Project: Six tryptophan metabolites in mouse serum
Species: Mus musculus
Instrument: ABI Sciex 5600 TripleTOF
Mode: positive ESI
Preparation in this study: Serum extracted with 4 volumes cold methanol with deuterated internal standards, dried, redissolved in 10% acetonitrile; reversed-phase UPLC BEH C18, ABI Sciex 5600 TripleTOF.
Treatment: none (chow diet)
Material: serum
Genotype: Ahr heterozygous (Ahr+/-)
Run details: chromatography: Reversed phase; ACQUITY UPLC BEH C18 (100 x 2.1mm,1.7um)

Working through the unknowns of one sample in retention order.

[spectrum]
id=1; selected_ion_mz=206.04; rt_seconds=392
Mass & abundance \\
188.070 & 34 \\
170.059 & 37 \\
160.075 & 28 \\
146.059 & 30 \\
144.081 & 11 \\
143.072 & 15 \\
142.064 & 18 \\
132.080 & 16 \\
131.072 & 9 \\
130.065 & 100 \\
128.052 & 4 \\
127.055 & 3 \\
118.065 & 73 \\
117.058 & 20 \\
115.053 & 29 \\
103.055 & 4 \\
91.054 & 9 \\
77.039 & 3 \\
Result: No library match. No confident formula.

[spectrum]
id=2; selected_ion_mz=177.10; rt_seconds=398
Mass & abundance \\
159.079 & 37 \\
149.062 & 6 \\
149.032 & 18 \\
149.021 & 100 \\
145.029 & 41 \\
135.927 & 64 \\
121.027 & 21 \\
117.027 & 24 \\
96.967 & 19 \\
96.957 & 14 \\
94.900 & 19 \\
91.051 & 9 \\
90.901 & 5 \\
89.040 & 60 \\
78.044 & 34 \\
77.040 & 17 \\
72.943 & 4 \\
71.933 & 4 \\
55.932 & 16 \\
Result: Likely inorganic or metal-containing ion. A better scan would help confirm this. Estimated probability 0.78.

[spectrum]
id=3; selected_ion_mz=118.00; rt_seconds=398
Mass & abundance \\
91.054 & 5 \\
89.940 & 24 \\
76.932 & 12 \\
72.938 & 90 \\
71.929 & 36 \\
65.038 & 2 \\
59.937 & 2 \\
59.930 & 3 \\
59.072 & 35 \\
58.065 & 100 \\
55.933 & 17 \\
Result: Likely inorganic or metal-containing ion. Estimated probability 0.80.
